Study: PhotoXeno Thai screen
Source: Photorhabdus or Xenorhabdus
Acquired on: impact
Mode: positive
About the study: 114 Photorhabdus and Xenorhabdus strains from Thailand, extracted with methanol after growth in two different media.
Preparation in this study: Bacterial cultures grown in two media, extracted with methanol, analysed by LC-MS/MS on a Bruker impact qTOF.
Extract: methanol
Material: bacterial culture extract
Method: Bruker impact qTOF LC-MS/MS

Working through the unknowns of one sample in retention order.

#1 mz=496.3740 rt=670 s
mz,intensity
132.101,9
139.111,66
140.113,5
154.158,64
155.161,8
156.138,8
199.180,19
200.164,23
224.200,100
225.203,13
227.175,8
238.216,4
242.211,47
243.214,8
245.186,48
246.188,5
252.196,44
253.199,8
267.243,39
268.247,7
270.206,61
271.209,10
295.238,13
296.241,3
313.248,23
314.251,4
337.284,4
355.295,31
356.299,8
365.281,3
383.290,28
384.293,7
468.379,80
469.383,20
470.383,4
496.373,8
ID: Likely Xefoampeptide B, CCCCCCCC1CC(=O)NC(CC(C)C)C(=O)NC(CC(C)C)C(=O)NC(C(C)C)C(=O)O1 or a close isomer (C27H49N3O5, [M+H]+). (p = 0.88).
Peaks: 132.101 C6H14NO2+; 139.111 C9H15O+; 154.158 C10H20N+; 156.138 C9H18NO+; 199.180 C11H23N2O+; 200.164 C11H22NO2+; 224.200 C14H26NO+; 242.211 C14H28NO2+; 252.196 C15H26NO2+; 267.243 C16H31N2O+; 270.206 C15H28NO3+; 295.238 C17H31N2O2+; 313.248 C17H33N2O3+ loss of C10H17NO2; 468.379 C26H50N3O4+ loss of CO; 496.373 precursor

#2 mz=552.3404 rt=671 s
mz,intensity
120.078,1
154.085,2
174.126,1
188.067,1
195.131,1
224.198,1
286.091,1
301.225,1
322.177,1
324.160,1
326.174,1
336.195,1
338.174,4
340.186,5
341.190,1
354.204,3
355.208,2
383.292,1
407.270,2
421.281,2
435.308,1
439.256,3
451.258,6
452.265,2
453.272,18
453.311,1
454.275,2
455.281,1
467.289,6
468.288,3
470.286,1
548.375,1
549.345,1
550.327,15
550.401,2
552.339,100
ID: Ion C30H47N3NaO5+, likely [M+Na]+ of C30H47N3O5; structure open. Another ion of the same compound would help confirm this. (p = 0.81).
Peaks: 154.085 C8H12NO2+; 324.160 C20H22NO3+; 338.174 C21H24NO3+; 552.339 precursor

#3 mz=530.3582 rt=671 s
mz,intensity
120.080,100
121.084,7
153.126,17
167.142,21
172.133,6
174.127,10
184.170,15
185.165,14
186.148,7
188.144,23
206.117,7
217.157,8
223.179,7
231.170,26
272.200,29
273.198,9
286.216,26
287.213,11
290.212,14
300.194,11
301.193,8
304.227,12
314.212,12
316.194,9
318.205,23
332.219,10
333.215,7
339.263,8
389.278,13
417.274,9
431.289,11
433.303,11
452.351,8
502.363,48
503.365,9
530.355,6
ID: Ion C30H48N3O5+, likely [M+H]+ of C30H47N3O5; structure open. A better scan would help confirm this. (p = 0.90).
Peaks: 153.126 C10H17O+; 167.142 C11H19O+; 172.133 C9H18NO2+; 174.127 C12H16N+; 185.165 C10H21N2O+; 186.148 C10H20NO2+; 188.144 C13H18N+; 206.117 C12H16NO2+; 217.157 C15H21O+; 223.179 C13H23N2O+; 272.200 C18H26NO+; 286.216 C19H28NO+; 290.212 C18H28NO2+; 300.194 C19H26NO2+; 304.227 C19H30NO2+; 314.212 C20H28NO2+; 318.205 C19H28NO3+; 333.215 C19H29N2O3+ loss of C11H19NO2; 431.289 C25H39N2O4+ loss of C5H9NO; 433.303 C25H41N2O4+ loss of C5H7NO; 502.363 C29H48N3O4+ loss of CO; 530.355 precursor

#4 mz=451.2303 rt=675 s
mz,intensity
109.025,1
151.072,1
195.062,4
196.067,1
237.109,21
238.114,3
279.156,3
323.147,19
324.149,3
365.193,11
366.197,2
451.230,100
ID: Best ion formula, uncertain: C22H36NaO8+. A better scan would help confirm this. (p = 0.67).
Peaks: 151.072 C7H12NaO2+; 451.230 precursor

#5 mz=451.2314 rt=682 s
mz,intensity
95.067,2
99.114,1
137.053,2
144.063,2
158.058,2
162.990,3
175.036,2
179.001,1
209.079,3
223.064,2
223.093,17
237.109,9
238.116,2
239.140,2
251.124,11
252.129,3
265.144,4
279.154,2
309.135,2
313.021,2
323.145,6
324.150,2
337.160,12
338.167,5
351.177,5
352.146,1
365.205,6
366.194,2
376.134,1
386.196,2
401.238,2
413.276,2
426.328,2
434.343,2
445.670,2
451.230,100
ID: Best ion formula, uncertain: C22H36NaO8+. A better scan would help confirm this. (p = 0.72).
Peaks: 265.144 C15H21O4+ loss of C7H15NaO4; 451.230 precursor

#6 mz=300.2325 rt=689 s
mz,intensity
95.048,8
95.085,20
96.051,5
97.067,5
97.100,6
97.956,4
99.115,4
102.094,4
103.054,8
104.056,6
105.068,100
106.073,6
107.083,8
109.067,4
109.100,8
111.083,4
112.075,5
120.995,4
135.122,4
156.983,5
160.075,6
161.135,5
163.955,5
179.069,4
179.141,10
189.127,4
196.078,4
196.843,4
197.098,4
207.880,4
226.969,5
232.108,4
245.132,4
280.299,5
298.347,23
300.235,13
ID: Best ion formula, uncertain: C20H30NO+. (p = 0.65).
Peaks: 95.048 C6H7O+; 95.085 C7H11+; 97.100 C7H13+; 103.054 C8H7+ loss of C12H23NO; 105.068 C8H9+ loss of C12H21NO; 107.083 C8H11+ loss of C12H19NO; 109.100 C8H13+ loss of C12H17NO; 112.075 C6H10NO+ loss of C14H20; 160.075 C10H10NO+ loss of C10H20; 179.141 C12H19O+ loss of C8H11N; 189.127 C13H17O+ loss of C7H13N

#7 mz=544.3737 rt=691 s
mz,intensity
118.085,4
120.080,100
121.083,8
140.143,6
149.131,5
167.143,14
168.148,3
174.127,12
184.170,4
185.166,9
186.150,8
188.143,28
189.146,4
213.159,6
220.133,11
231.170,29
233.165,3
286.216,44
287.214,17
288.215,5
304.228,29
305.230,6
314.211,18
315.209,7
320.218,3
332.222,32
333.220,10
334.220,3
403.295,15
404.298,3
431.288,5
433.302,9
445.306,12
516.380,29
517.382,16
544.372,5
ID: Best ion formula, uncertain: C31H50N3O5+. A better scan would help confirm this. (p = 0.69).
Peaks: 118.085 C5H12NO2+; 140.143 C9H18N+; 149.131 C11H17+; 167.143 C11H19O+; 174.127 C12H16N+; 184.170 C11H22NO+; 186.150 C10H20NO2+; 188.143 C13H18N+; 213.159 C11H21N2O2+; 220.133 C13H18NO2+; 286.216 C19H28NO+; 304.228 C19H30NO2+; 314.211 C20H28NO2+; 332.222 C20H30NO3+; 516.380 C30H50N3O4+ loss of CO; 544.372 precursor

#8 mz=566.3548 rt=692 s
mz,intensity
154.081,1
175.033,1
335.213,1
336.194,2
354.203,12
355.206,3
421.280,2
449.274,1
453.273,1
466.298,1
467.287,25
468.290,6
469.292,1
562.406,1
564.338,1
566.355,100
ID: Ion C31H49N3NaO5+, likely [M+Na]+ of C31H49N3O5; structure open. Another ion of the same compound would help confirm this. (p = 0.81)

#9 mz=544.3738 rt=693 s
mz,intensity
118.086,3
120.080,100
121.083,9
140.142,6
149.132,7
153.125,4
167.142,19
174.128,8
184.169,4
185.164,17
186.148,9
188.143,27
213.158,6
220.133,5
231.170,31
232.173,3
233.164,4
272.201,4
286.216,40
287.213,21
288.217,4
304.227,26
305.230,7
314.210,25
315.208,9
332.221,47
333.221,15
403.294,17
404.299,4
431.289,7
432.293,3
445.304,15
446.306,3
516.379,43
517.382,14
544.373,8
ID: Best ion formula, uncertain: C31H50N3O5+. A better scan would help confirm this. (p = 0.69).
Peaks: 140.142 C9H18N+; 149.132 C11H17+; 167.142 C11H19O+; 174.128 C12H16N+; 184.169 C11H22NO+; 185.164 C10H21N2O+; 186.148 C10H20NO2+; 188.143 C13H18N+; 213.158 C11H21N2O2+; 220.133 C13H18NO2+; 272.201 C18H26NO+; 286.216 C19H28NO+; 304.227 C19H30NO2+; 314.210 C20H28NO2+; 315.208 C19H27N2O2+; 332.221 C20H30NO3+; 445.304 C26H41N2O4+ loss of C5H9NO; 516.379 C30H50N3O4+ loss of CO; 544.373 precursor

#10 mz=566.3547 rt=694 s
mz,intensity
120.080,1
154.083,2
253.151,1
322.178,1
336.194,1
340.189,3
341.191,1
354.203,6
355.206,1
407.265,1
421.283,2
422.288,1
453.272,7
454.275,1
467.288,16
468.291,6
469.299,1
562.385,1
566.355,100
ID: Ion C31H49N3NaO5+, likely [M+Na]+ of C31H49N3O5; structure open. Another ion of the same compound would help confirm this. (p = 0.78)

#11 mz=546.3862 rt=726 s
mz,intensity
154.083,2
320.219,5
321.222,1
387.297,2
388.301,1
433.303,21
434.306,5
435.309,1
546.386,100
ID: Ion C29H53N3NaO5+, likely [M+Na]+ of C29H53N3O5; structure open. (p = 0.70)

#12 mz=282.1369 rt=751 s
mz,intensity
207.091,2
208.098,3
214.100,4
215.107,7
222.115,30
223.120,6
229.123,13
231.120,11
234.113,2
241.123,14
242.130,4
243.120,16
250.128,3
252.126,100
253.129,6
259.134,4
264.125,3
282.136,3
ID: Losses from the precursor: CH2O to 252.126, C2H4O2 to 222.115. Formula: undetermined. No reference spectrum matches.

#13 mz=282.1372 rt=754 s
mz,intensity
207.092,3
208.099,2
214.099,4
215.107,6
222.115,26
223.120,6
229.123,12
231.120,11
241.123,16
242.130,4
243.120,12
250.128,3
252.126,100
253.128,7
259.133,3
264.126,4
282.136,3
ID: Losses from the precursor: CH2O to 252.126, C2H4O2 to 222.115. Formula: undetermined. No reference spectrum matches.

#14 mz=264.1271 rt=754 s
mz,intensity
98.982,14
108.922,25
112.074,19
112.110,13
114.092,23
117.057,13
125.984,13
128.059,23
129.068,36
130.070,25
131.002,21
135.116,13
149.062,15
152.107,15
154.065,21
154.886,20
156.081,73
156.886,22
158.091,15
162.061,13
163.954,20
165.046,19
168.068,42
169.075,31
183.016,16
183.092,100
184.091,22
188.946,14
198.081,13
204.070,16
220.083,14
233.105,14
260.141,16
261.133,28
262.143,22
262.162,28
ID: Small ions: 135.116 C10H15+, 114.092 C6H12NO+, 112.110 C7H14N+. Formula: undetermined. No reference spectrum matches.

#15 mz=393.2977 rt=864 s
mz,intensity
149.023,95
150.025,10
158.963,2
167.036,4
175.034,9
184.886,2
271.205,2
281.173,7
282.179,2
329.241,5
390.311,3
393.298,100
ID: Ion C22H42NaO4+, likely [M+Na]+ of C22H42O4; structure open.

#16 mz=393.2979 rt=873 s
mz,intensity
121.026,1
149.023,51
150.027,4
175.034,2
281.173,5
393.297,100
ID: Ion C22H42NaO4+, likely [M+Na]+ of C22H42O4; structure open.
